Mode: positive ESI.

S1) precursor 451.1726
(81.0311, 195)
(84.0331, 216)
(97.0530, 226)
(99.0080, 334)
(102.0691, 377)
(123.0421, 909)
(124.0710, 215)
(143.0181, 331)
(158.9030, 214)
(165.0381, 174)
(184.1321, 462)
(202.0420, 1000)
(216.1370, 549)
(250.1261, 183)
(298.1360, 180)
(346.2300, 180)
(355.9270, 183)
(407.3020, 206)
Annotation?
Tentative composition C24H28NaO7+. This ion alone may not settle the call. It comes off at 587 s.

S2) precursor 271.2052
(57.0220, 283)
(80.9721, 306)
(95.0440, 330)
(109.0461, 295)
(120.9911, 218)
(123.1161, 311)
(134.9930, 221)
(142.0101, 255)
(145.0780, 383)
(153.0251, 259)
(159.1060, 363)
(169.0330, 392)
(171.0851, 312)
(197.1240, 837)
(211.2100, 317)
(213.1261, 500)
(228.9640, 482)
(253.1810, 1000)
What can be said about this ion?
Unassigned. It comes off at 591 s.

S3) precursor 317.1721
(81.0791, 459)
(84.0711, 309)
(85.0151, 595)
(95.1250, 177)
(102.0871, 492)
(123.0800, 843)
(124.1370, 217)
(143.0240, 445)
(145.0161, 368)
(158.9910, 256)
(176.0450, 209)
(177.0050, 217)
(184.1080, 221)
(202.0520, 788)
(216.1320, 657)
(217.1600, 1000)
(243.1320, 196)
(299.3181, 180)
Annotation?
Tentative composition C17H26NaO4+. This ion alone may not settle the call. It comes off at 587 s.

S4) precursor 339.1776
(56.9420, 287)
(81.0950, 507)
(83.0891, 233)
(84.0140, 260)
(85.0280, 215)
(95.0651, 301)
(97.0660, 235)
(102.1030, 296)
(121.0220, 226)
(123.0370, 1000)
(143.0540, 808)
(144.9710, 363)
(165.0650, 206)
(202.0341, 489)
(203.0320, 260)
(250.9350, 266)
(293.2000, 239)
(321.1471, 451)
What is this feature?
Tentative composition C16H28NaO6+. It comes off at 591 s.

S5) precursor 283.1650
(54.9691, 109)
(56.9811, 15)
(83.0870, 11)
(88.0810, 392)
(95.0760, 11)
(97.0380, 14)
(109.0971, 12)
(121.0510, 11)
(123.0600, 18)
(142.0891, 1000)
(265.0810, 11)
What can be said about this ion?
Tentative composition C14H23N2O4+. A better scan would help confirm this. Much of the strong signal is not assigned to this ion. It comes off at 588 s.

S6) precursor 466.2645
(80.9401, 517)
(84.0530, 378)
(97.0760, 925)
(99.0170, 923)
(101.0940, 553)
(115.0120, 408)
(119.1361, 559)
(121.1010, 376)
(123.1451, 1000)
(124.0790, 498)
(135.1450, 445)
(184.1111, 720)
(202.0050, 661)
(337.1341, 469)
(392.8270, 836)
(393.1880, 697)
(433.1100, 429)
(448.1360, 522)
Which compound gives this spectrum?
No confident match or formula. It comes off at 590 s.

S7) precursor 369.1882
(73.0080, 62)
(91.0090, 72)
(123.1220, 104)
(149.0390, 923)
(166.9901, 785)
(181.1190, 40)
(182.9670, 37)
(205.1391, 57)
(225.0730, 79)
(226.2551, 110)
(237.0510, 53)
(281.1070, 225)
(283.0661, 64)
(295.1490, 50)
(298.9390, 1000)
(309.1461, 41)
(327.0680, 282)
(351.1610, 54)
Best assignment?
Likely siloxane background ion. A better scan would help confirm this. It comes off at 590 s.

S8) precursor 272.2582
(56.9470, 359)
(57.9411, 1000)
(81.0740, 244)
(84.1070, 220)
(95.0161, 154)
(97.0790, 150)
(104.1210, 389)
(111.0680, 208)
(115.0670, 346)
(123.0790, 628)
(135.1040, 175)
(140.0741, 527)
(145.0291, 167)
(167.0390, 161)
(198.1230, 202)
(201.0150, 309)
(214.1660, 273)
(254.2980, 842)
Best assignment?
Tentative composition C16H34NO2+. Much of the strong signal is not assigned to this ion. It comes off at 588 s.

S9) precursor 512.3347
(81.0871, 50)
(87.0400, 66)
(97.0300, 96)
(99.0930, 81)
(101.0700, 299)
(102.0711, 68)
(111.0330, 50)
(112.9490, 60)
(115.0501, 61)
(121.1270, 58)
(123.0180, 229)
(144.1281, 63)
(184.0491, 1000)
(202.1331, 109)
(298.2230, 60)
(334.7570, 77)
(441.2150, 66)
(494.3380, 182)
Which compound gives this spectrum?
Tentative composition C24H51NO8P+. A better scan would help confirm this. It comes off at 589 s.

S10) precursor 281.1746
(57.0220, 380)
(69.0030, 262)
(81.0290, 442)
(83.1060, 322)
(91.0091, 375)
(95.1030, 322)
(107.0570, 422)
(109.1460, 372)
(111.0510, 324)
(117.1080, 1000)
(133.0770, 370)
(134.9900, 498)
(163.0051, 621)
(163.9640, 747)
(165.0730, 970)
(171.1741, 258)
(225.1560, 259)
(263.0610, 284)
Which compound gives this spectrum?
No confident match or formula. It comes off at 588 s.

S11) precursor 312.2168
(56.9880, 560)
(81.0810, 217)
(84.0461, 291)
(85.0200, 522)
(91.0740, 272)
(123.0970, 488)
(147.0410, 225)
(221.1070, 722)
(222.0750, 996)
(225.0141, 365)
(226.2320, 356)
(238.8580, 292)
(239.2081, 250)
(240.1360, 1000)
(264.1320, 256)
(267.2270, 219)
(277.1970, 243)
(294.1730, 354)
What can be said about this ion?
Tentative composition C17H30NO4+. Much of the strong signal is not assigned to this ion. It comes off at 590 s.

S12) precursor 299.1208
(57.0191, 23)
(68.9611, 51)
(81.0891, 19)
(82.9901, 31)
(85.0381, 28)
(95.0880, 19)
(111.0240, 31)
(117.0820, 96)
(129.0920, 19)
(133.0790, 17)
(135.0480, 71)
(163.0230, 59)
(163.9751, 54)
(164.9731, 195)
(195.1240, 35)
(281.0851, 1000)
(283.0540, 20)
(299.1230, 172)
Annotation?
Ion C17H19N2OS+, likely [M+H]+ of C17H18N2OS; structure open. A better scan would help confirm this. It comes off at 591 s.
Fragment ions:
- 281.0851 C17H15NOS+•
- 299.1230 C17H19N2OS+ (precursor)
Chance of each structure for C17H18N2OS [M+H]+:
- Cc1ccc2nc(SCC(C)(O)c3ccccc3)[nH]c2c1 0.19
- not listed 0.81

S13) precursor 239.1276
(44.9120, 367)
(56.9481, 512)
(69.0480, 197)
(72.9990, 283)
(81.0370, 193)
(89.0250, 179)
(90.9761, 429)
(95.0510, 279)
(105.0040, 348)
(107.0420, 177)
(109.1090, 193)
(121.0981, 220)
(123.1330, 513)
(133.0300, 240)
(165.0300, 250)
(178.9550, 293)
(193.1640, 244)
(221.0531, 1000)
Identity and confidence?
Unknown. It comes off at 588 s.

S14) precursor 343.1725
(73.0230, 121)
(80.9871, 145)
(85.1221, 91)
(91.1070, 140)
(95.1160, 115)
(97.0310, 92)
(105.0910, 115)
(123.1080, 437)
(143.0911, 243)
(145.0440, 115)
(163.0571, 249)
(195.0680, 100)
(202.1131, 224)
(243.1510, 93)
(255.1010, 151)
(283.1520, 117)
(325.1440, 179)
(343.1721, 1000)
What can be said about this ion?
No annotation. It comes off at 589 s.

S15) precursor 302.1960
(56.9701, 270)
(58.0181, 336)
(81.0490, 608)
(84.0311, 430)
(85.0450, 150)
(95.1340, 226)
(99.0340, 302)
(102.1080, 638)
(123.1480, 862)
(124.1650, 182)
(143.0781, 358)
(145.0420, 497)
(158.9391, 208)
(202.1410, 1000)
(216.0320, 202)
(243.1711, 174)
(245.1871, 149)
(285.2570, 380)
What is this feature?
Tentative composition C15H28NO5+. A better scan would help confirm this. Much of the strong signal is not assigned to this ion. It comes off at 588 s.

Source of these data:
Organism: Homo sapiens
Acquired on: Orbitrap Eclipse
Preparation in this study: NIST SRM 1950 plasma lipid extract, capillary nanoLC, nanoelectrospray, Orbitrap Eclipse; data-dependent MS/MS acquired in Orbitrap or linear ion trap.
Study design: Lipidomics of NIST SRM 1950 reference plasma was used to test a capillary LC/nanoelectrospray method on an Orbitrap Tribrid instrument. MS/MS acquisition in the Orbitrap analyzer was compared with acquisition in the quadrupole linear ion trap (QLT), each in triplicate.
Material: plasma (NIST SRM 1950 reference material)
Method: MS/MS in quadrupole linear ion trap
Title: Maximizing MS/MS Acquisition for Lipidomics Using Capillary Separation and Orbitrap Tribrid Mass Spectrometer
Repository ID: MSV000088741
